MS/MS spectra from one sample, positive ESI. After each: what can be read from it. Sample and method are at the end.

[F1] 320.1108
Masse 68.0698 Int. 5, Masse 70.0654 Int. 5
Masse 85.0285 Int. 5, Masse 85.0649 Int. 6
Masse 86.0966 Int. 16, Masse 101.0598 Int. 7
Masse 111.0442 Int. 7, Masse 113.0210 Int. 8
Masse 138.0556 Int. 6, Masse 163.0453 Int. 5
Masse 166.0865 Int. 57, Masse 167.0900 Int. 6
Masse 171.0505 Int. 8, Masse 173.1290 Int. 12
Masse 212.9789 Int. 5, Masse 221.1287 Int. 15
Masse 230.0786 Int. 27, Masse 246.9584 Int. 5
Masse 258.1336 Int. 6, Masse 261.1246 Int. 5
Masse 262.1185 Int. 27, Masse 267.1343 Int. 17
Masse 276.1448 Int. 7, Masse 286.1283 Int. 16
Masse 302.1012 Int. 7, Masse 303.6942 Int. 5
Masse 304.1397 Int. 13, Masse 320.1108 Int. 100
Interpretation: Best ion formula, uncertain: C14H19NNaO6+. It comes off at 0.7 min.
Peak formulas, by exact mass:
m/z 70.0654 C4H8N+
m/z 85.0285 C4H5O2+
m/z 85.0649 C5H9O+
m/z 86.0966 C5H12N+
m/z 101.0598 C5H9O2+
m/z 111.0442 C6H7O2+
m/z 113.0210 C3H6NaO3+
m/z 138.0556 C7H8NO2+ (loss of C7H11NaO4)
m/z 166.0865 C9H12NO2+ (loss of C5H7NaO4)
m/z 230.0786 C11H13NNaO3+ (loss of C3H6O3)
m/z 262.1185 C13H19NaO4+•
m/z 302.1012 C14H17NNaO5+ (loss of H2O)
m/z 320.1108 precursor

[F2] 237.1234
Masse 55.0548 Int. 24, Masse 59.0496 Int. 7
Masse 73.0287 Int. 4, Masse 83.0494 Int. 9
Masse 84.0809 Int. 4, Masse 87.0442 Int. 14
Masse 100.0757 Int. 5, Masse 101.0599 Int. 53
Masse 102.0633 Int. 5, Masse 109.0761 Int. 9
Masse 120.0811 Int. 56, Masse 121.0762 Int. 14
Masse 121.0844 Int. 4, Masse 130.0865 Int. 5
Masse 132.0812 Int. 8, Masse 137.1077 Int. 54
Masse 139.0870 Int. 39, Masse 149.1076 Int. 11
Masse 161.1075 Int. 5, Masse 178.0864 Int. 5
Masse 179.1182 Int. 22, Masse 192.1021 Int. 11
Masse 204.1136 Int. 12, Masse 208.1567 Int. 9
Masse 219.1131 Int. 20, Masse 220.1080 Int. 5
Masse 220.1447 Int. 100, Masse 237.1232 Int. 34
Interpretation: Ion C12H17N2O3+, likely [M+H]+ of C12H16N2O3; structure open. It comes off at 0.7 min.
Peak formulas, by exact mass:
m/z 55.0548 C4H7+ (loss of C8H10N2O3)
m/z 59.0496 C3H7O+ (loss of C9H10N2O2)
m/z 73.0287 C3H5O2+ (loss of C9H12N2O)
m/z 83.0494 C5H7O+ (loss of C7H10N2O2)
m/z 84.0809 C5H10N+ (loss of C7H7NO3)
m/z 87.0442 C4H7O2+ (loss of C8H10N2O)
m/z 100.0757 C5H10NO+ (loss of C7H7NO2)
m/z 101.0599 C5H9O2+ (loss of C7H8N2O)
m/z 109.0761 C6H9N2+ (loss of C6H8O3)
m/z 120.0811 C8H10N+ (loss of C4H7NO3)
m/z 121.0762 C7H9N2+ (loss of C5H8O3)
m/z 130.0865 C6H12NO2+ (loss of C6H5NO)
m/z 132.0812 C9H10N+ (loss of C3H7NO3)
m/z 137.1077 C8H13N2+ (loss of C4H4O3)
m/z 139.0870 C7H11N2O+ (loss of C5H6O2)
m/z 149.1076 C9H13N2+ (loss of C3H4O3)
m/z 161.1075 C10H13N2+ (loss of C2H4O3)
m/z 178.0864 C10H12NO2+ (loss of C2H5NO)
m/z 179.1182 C10H15N2O+ (loss of C2H2O2)
m/z 192.1021 C11H14NO2+ (loss of CH3NO)
m/z 219.1131 C12H15N2O2+ (loss of H2O)
m/z 237.1232 precursor

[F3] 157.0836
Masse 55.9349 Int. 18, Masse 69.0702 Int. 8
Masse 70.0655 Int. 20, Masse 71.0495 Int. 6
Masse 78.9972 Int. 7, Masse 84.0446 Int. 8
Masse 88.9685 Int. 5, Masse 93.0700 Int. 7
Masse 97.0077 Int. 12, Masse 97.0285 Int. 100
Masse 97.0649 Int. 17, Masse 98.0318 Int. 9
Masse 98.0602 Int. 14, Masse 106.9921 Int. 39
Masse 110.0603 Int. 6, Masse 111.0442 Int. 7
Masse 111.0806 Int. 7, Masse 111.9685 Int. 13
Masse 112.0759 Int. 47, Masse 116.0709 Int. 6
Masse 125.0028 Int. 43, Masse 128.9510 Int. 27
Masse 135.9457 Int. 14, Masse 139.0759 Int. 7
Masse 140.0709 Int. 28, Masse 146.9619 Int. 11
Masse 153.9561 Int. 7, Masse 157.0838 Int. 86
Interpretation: Low-mass fragments fit 116.0709 C5H10NO2+, 112.0759 C6H10NO+, 111.0442 C6H7O2+, 110.0603 C6H8NO+, 98.0602 C5H8NO+, 97.0285 C5H5O2+, 84.0446 C4H6NO+. It comes off at 0.7 min.

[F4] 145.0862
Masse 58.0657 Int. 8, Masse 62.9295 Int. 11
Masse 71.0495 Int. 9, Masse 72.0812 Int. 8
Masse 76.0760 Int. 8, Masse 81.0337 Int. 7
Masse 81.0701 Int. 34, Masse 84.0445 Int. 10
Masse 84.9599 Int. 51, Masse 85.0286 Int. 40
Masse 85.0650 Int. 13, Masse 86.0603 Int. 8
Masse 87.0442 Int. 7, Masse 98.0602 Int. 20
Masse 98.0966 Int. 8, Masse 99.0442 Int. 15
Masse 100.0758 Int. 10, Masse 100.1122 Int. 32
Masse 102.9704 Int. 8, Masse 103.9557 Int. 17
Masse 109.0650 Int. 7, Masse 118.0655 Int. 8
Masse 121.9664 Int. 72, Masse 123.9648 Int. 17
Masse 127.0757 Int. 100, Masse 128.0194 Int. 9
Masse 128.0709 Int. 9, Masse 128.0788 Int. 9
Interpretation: Ion C7H13O3+, likely [M+H]+ of C7H12O3; structure open. Some main peaks are unassigned, so the spectrum may be mixed. It comes off at 0.7 min.

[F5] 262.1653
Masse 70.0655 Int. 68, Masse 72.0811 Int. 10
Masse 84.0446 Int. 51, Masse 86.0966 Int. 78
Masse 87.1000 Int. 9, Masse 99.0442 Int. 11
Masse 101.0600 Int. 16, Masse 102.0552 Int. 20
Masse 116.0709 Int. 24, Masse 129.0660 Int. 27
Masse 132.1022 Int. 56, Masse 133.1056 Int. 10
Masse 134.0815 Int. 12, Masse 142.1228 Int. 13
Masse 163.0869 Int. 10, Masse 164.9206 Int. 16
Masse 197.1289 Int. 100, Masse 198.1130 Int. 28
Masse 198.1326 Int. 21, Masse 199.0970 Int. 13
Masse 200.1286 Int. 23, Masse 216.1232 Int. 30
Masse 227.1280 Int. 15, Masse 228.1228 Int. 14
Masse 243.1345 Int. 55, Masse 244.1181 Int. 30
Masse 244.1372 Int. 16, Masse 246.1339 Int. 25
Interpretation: Ion C12H24NO5+, likely [M+H]+ of C12H23NO5; structure open. This scan alone may not settle the call. It comes off at 0.7 min.
Peak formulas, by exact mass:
m/z 70.0655 C4H8N+ (loss of C8H16O5)
m/z 72.0811 C4H10N+ (loss of C8H14O5)
m/z 84.0446 C4H6NO+ (loss of C8H18O4)
m/z 86.0966 C5H12N+ (loss of C7H12O5)
m/z 99.0442 C5H7O2+ (loss of C7H17NO3)
m/z 101.0600 C5H9O2+ (loss of C7H15NO3)
m/z 102.0552 C4H8NO2+ (loss of C8H16O3)
m/z 116.0709 C5H10NO2+ (loss of C7H14O3)
m/z 132.1022 C6H14NO2+ (loss of C6H10O3)
m/z 134.0815 C5H12NO3+ (loss of C7H12O2)
m/z 142.1228 C8H16NO+ (loss of C4H8O4)
m/z 198.1130 C10H16NO3+ (loss of C2H8O2)
m/z 199.0970 C10H15O4+ (loss of C2H9NO)
m/z 200.1286 C10H18NO3+ (loss of C2H6O2)
m/z 216.1232 C10H18NO4+ (loss of C2H6O)
m/z 227.1280 C12H19O4+ (loss of H2O + NH3)
m/z 228.1228 C11H18NO4+ (loss of CH6O)
m/z 246.1339 C11H20NO5+ (loss of CH4)

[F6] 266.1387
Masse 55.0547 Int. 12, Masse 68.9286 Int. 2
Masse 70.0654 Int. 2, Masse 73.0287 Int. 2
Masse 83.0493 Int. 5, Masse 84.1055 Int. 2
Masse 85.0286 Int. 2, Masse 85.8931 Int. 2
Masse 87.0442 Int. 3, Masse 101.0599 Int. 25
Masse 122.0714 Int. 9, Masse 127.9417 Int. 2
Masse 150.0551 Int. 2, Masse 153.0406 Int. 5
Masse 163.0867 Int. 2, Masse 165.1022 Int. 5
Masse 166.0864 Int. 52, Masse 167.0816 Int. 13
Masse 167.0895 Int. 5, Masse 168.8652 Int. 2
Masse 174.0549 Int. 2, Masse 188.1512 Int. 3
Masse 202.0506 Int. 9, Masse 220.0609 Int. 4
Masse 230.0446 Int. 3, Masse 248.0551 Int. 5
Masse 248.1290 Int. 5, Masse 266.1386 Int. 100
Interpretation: Best ion formula, uncertain: C14H20NO4+. This scan alone may not settle the call. It comes off at 0.7 min.
Peak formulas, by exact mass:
m/z 55.0547 C4H7+
m/z 70.0654 C4H8N+ (loss of C10H12O4)
m/z 83.0493 C5H7O+ (loss of C9H13NO3)
m/z 87.0442 C4H7O2+ (loss of C10H13NO2)
m/z 101.0599 C5H9O2+ (loss of C9H11NO2)
m/z 150.0551 C8H8NO2+ (loss of C6H12O2)
m/z 166.0864 C9H12NO2+ (loss of C5H8O2)
m/z 248.1290 C14H18NO3+ (loss of H2O)
m/z 266.1386 precursor

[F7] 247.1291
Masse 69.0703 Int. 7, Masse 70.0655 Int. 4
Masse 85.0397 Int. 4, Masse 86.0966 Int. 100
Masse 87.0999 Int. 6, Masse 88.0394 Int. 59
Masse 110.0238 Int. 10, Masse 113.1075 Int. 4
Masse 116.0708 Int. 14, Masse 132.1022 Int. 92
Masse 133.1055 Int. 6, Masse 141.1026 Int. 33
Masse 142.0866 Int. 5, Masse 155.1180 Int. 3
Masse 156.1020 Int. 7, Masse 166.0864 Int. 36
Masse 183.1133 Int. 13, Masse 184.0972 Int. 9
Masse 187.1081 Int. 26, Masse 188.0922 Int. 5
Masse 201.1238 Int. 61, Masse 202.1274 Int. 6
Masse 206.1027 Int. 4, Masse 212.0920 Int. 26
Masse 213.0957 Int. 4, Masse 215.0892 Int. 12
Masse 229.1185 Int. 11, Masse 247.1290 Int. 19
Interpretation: Ion C10H19N2O5+, likely [M+H]+ of C10H18N2O5; structure open. Class: Carboxylic acids and derivatives. It comes off at 0.7 min.
Peak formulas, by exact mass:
m/z 69.0703 C5H9+ (loss of C5H10N2O5)
m/z 85.0397 C3H5N2O+ (loss of C7H14O4)
m/z 86.0966 C5H12N+ (loss of C5H7NO5)
m/z 88.0394 C3H6NO2+ (loss of C7H13NO3)
m/z 110.0238 C5H4NO2+ (loss of C5H15NO3)
m/z 113.1075 C6H13N2+ (loss of C4H6O5)
m/z 116.0708 C5H10NO2+ (loss of C5H9NO3)
m/z 132.1022 C6H14NO2+ (loss of C4H5NO3)
m/z 141.1026 C7H13N2O+ (loss of C3H6O4)
m/z 142.0866 C7H12NO2+ (loss of C3H7NO3)
m/z 156.1020 C8H14NO2+ (loss of C2H5NO3)
m/z 166.0864 C9H12NO2+ (loss of CH7NO3)
m/z 183.1133 C9H15N2O2+ (loss of CH2O2 + H2O)
m/z 184.0972 C9H14NO3+ (loss of CH5NO2)
m/z 187.1081 C8H15N2O3+ (loss of C2H4O2)
m/z 188.0922 C8H14NO4+ (loss of C2H5NO)
m/z 201.1238 C9H17N2O3+ (loss of CH2O2)
m/z 206.1027 C8H16NO5+ (loss of C2H3N)
m/z 212.0920 C10H14NO4+ (loss of H2O + NH3)
m/z 229.1185 C10H17N2O4+ (loss of H2O)
m/z 247.1290 precursor
Structure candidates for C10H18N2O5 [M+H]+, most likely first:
aspartylleucine, CC(C)CC(NC(=O)C(N)CC(=O)O)C(=O)O 0.30
Asp-Ile, CCC(C)C(NC(=O)C(N)CC(=O)O)C(=O)O 0.23
not listed 0.47

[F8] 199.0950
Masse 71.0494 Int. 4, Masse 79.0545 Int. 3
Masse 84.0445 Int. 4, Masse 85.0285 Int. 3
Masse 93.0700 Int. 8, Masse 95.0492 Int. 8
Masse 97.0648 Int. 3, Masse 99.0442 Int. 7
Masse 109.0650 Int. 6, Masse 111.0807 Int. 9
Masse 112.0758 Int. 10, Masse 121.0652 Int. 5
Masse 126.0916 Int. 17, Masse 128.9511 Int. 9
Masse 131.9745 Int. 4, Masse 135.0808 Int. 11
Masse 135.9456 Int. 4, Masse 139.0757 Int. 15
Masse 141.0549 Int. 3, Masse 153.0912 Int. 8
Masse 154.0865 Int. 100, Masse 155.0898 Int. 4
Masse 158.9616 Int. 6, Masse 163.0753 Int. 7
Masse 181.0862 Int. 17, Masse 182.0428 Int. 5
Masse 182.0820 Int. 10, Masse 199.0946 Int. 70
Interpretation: Low-mass fragments fit 154.0865 C8H12NO2+, 139.0757 C8H11O2+, 135.0808 C9H11O+, 126.0916 C7H12NO+, 111.0807 C7H11O+, 109.0650 C7H9O+, 99.0442 C5H7O2+, 95.0492 C6H7O+, 93.0700 C7H9+. It comes off at 0.7 min.

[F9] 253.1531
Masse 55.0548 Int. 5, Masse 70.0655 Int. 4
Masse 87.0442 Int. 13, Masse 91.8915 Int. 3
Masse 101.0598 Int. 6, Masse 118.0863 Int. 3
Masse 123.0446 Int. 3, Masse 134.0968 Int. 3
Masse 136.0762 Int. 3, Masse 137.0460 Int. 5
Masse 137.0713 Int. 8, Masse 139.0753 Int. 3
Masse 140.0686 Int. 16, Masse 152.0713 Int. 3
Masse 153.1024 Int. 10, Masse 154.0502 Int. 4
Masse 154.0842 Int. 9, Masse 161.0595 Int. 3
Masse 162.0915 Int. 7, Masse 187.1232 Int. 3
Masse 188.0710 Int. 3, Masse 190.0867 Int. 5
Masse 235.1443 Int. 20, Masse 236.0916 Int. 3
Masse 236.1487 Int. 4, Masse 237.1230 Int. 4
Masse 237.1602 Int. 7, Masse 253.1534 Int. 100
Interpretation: Ion C11H22N2NaO3+, likely [M+Na]+ of C11H22N2O3; structure open. Class: Carboxylic acids and derivatives. This scan alone may not settle the call. It comes off at 0.7 min.
Peak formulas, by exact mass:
m/z 55.0548 C4H7+ (loss of C7H15N2NaO3)
m/z 70.0655 C4H8N+ (loss of C7H14NNaO3)
m/z 87.0442 C4H7O2+ (loss of C7H15N2NaO)
m/z 101.0598 C5H9O2+ (loss of C6H13N2NaO)
m/z 118.0863 C5H12NO2+ (loss of C6H10NNaO)
m/z 123.0446 C7H7O2+ (loss of C4H15N2NaO)
m/z 134.0968 C9H12N+ (loss of C2H10NNaO3)
m/z 136.0762 C8H10NO+ (loss of C3H12NNaO2)
m/z 137.0713 C7H9N2O+ (loss of C4H13NaO2)
m/z 139.0753 C8H11O2+ (loss of C3H11N2NaO)
m/z 140.0686 C5H11NNaO2+ (loss of C6H11NO)
m/z 152.0713 C8H10NO2+ (loss of C3H12NNaO)
m/z 153.1024 C8H13N2O+ (loss of C3H9NaO2)
m/z 154.0842 C6H13NNaO2+ (loss of C5H9NO)
m/z 162.0915 C10H12NO+ (loss of CH10NNaO2)
m/z 253.1534 precursor

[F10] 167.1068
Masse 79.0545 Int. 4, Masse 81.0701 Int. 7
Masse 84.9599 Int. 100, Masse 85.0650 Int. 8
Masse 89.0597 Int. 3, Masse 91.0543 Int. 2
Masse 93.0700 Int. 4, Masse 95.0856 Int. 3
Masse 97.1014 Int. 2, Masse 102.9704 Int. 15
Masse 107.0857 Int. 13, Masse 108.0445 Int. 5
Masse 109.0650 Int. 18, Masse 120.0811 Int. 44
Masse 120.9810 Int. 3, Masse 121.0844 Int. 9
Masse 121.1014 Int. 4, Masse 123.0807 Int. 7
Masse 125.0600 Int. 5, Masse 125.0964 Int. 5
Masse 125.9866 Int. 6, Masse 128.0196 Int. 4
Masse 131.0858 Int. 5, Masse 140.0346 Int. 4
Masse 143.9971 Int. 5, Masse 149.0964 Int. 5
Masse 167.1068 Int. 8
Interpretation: Mass differences fit C2H4O2 to 107.0857. Low-mass fragments fit 149.0964 C10H13O+, 125.0964 C8H13O+, 125.0600 C7H9O2+, 123.0807 C8H11O+, 120.0811 C8H10N+, 109.0650 C7H9O+, 108.0445 C6H6NO+, 107.0857 C8H11+, 85.0650 C5H9O+, 81.0701 C6H9+. Commonly read as 120.0811 (phenylalanine immonium), though other structures fit. It comes off at 0.8 min.

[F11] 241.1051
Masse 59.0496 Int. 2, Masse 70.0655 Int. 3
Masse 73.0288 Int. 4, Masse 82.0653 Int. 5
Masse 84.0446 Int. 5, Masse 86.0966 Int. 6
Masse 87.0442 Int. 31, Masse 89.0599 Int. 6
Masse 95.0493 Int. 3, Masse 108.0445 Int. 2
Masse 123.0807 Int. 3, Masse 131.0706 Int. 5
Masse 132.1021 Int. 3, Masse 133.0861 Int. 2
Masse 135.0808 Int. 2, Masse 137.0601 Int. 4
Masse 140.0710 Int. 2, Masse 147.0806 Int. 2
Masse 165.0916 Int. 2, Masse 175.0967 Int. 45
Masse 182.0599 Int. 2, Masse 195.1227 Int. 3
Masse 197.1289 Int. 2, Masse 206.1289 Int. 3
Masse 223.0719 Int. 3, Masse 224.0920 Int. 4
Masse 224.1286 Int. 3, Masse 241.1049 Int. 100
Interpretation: Low-mass fragments fit 132.1021 C6H14NO2+, 131.0706 C6H11O3+, 89.0599 C4H9O2+, 87.0442 C4H7O2+, 86.0966 C5H12N+, 84.0446 C4H6NO+, 82.0653 C5H8N+, 73.0288 C3H5O2+, 70.0655 C4H8N+. It comes off at 0.8 min.

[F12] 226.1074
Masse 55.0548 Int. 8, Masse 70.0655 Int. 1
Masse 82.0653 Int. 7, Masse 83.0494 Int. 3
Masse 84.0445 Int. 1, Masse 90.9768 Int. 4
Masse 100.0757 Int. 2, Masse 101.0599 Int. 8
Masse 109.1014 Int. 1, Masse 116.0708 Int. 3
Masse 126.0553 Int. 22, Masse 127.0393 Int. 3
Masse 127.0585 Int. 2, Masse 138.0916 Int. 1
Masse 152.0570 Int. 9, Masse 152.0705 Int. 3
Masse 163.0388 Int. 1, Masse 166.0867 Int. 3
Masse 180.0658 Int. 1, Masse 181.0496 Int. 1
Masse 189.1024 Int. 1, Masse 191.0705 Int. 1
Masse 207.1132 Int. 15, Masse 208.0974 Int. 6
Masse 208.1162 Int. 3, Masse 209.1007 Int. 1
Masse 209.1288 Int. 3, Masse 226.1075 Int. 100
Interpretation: Ion C11H16NO4+, likely [M+H]+ of C11H15NO4; structure open. This scan alone may not settle the call. It comes off at 0.8 min.
Peak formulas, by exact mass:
m/z 55.0548 C4H7+ (loss of C7H9NO4)
m/z 70.0655 C4H8N+ (loss of C7H8O4)
m/z 82.0653 C5H8N+ (loss of C6H8O4)
m/z 83.0494 C5H7O+ (loss of C6H9NO3)
m/z 84.0445 C4H6NO+ (loss of C7H10O3)
m/z 100.0757 C5H10NO+ (loss of C6H6O3)
m/z 101.0599 C5H9O2+ (loss of C6H7NO2)
m/z 109.1014 C8H13+ (loss of C3H3NO4)
m/z 116.0708 C5H10NO2+ (loss of C6H6O2)
m/z 126.0553 C6H8NO2+ (loss of C5H8O2)
m/z 127.0393 C6H7O3+ (loss of C5H9NO)
m/z 138.0916 C8H12NO+ (loss of C3H4O3)
m/z 152.0705 C8H10NO2+ (loss of C3H6O2)
m/z 163.0388 C9H7O3+ (loss of C2H9NO)
m/z 166.0867 C9H12NO2+ (loss of C2H4O2)
m/z 180.0658 C9H10NO3+ (loss of C2H6O)
m/z 181.0496 C9H9O4+ (loss of C2H7N)
m/z 191.0705 C11H11O3+ (loss of H2O + NH3)
m/z 208.0974 C11H14NO3+ (loss of H2O)
m/z 226.1075 precursor

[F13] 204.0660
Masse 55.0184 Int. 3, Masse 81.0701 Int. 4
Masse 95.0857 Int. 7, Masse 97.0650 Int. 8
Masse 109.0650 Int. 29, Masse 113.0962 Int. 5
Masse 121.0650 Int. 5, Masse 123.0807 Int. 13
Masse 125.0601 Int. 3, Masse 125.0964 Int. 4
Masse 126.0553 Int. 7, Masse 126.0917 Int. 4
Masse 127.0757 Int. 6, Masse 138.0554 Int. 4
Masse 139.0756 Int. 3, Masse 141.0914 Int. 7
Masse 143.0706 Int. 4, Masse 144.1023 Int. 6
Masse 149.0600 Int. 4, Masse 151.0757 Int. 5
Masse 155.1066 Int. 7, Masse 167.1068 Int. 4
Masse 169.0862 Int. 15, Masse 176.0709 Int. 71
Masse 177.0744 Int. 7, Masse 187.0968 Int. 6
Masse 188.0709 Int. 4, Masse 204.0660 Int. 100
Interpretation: Best ion formula, uncertain: C11H10NO3+. May be an in-source fragment. It comes off at 0.8 min.

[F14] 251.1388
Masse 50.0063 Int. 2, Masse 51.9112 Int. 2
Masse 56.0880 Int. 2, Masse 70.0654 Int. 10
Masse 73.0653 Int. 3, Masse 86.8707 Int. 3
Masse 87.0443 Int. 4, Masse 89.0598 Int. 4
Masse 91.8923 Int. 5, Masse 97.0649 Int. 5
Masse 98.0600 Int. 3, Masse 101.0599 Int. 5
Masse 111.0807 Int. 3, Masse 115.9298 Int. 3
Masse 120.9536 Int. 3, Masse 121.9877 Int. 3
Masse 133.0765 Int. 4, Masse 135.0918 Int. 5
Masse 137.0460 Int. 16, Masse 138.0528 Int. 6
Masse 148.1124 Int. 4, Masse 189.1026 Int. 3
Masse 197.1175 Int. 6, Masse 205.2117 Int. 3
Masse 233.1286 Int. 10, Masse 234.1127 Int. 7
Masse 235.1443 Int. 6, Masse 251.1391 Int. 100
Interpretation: Best ion formula, uncertain: C13H19N2O3+. This scan alone may not settle the call. It comes off at 0.8 min.
Peak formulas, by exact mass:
m/z 70.0654 C4H8N+ (loss of C9H11NO3)
m/z 73.0653 C4H9O+ (loss of C9H10N2O2)
m/z 87.0443 C4H7O2+ (loss of C9H12N2O)
m/z 97.0649 C6H9O+ (loss of C7H10N2O2)
m/z 98.0600 C5H8NO+ (loss of C8H11NO2)
m/z 101.0599 C5H9O2+ (loss of C8H10N2O)
m/z 111.0807 C7H11O+ (loss of C6H8N2O2)
m/z 133.0765 C8H9N2+ (loss of C5H10O3)
m/z 135.0918 C8H11N2+ (loss of C5H8O3)
m/z 148.1124 C10H14N+ (loss of C3H5NO3)
m/z 189.1026 C11H13N2O+ (loss of C2H6O2)
m/z 197.1175 C11H17O3+ (loss of C2H2N2)
m/z 233.1286 C13H17N2O2+ (loss of H2O)
m/z 234.1127 C13H16NO3+ (loss of NH3)
m/z 251.1391 precursor
Structure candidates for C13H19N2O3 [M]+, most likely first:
O=C(O)CNC(=O)CCCCC[n+]1ccccc1 (in silico) 0.13
not listed 0.87

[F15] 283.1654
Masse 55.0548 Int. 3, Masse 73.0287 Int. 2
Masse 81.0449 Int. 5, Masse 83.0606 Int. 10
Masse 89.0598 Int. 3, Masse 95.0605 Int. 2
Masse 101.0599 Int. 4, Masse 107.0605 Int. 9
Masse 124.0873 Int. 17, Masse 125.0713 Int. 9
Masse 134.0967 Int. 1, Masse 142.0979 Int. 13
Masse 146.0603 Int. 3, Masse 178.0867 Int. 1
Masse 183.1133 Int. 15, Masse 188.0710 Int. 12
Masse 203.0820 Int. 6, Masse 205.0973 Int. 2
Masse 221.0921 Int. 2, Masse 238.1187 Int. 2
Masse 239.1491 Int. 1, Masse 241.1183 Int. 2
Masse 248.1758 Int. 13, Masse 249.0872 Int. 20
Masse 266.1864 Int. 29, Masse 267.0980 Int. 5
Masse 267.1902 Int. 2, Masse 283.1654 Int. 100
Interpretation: Composition C14H23N2O4+; not identified further. This scan alone may not settle the call. It comes off at 0.8 min.

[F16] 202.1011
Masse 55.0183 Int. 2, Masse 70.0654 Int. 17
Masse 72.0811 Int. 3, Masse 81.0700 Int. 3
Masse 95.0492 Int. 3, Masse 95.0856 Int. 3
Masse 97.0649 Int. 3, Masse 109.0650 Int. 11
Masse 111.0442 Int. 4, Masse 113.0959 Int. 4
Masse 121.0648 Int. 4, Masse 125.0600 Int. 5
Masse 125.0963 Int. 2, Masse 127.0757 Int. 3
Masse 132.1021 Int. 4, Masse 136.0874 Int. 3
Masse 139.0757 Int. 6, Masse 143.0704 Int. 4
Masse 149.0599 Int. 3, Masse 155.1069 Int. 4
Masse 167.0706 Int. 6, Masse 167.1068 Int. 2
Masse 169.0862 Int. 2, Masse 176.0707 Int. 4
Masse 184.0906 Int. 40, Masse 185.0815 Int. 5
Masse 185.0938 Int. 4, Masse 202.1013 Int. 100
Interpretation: Best ion formula, uncertain: C8H16N3OS+. It comes off at 0.8 min.
Peak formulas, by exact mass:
m/z 55.0183 C3H3O+ (loss of C5H13N3S)
m/z 70.0654 C4H8N+ (loss of C4H8N2OS)
m/z 72.0811 C4H10N+ (loss of C4H6N2OS)
m/z 81.0700 C6H9+ (loss of C2H7N3OS)
m/z 95.0492 C6H7O+ (loss of C2H9N3S)
m/z 95.0856 C7H11+ (loss of CH5N3OS)
m/z 97.0649 C6H9O+ (loss of C2H7N3S)
m/z 109.0650 C7H9O+ (loss of CH7N3S)
m/z 113.0959 C7H13O+ (loss of CH3N3S)
m/z 136.0874 C7H10N3+ (loss of CH6OS)
m/z 184.0906 C8H14N3S+ (loss of H2O)
m/z 202.1013 precursor

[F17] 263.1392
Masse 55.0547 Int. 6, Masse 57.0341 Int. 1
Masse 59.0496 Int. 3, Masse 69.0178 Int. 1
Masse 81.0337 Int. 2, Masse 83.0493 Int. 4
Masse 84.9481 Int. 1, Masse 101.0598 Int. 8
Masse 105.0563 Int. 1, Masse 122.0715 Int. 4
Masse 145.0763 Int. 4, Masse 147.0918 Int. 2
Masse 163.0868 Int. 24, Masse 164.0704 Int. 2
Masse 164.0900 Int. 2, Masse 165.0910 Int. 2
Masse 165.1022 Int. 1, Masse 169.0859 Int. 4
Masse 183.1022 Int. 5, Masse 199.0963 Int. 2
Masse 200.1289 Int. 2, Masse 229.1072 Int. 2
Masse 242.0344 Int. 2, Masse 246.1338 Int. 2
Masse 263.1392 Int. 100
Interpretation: Best ion formula, uncertain: C14H19N2O3+. This scan alone may not settle the call. It comes off at 0.8 min.
Peak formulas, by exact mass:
m/z 55.0547 C4H7+
m/z 57.0341 C3H5O+
m/z 59.0496 C3H7O+
m/z 81.0337 C5H5O+ (loss of C9H14N2O2)
m/z 83.0493 C5H7O+ (loss of C9H12N2O2)
m/z 101.0598 C5H9O2+ (loss of C9H10N2O)
m/z 145.0763 C9H9N2+ (loss of C5H10O3)
m/z 147.0918 C9H11N2+ (loss of C5H8O3)
m/z 163.0868 C9H11N2O+ (loss of C5H8O2)
m/z 164.0704 C9H10NO2+ (loss of C5H9NO)
m/z 165.1022 C9H13N2O+ (loss of C5H6O2)
m/z 169.0859 C9H13O3+ (loss of C5H6N2)
m/z 183.1022 C10H15O3+ (loss of C4H4N2)
m/z 263.1392 precursor

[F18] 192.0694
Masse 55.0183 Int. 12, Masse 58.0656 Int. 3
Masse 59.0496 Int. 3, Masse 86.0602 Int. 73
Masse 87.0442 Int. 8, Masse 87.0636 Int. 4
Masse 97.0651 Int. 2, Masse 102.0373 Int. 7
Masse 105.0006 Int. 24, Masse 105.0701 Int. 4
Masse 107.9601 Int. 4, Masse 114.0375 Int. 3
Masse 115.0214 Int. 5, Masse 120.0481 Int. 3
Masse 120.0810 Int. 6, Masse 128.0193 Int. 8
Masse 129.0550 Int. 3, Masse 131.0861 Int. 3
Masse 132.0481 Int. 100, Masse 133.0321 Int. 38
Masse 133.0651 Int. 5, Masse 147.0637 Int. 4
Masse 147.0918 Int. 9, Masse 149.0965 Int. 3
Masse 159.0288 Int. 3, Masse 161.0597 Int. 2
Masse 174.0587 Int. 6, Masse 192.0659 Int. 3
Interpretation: Likely 3-(2-acetamidoethylsulfanyl)propanoic acid, CC(=O)NCCSCCC(=O)O (C7H13NO3S, [M+H]+). Class: Carboxylic acids and derivatives. It comes off at 0.9 min.
Peak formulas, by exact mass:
m/z 55.0183 C3H3O+ (loss of C4H11NO2S)
m/z 86.0602 C4H8NO+ from *CCNC(C)=O
m/z 87.0442 C4H7O2+ (loss of C3H7NOS)
m/z 102.0373 C4H8NS+ (loss of C3H6O3)
m/z 105.0006 C3H5O2S+ (loss of C4H9NO)
m/z 115.0214 C5H7OS+ (loss of C2H7NO2)
m/z 132.0481 C5H10NOS+ from *CSCCNC(C)=O
m/z 133.0321 C5H9O2S+ from *CCSCCC(=O)O
m/z 174.0587 C7H12NO2S+ (loss of H2O)
Structure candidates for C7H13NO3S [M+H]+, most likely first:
3-(2-acetamidoethylsulfanyl)propanoic acid, CC(=O)NCCSCCC(=O)O 0.71
not listed 0.29

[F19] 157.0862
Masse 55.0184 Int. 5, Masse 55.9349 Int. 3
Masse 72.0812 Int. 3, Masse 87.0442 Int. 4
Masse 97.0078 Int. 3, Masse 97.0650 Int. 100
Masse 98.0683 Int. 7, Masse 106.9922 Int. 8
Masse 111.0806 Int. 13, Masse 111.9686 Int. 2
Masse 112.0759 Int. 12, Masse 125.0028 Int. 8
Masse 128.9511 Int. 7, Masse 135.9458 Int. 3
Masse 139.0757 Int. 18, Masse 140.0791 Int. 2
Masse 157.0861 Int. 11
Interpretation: Ion C8H13O3+, likely [M+H]+ of C8H12O3; structure open. This scan alone may not settle the call. It comes off at 0.9 min.
Peak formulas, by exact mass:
m/z 55.0184 C3H3O+ (loss of C5H10O2)
m/z 97.0650 C6H9O+ (loss of C2H4O2)
m/z 111.0806 C7H11O+ (loss of CH2O2)
m/z 139.0757 C8H11O2+ (loss of H2O)
m/z 157.0861 precursor

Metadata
Organism: Homo sapiens
MS platform: Q Exactive
Study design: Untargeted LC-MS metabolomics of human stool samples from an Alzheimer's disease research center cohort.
Run details: material: stool
Title: U19 Stanford ADRC Samples
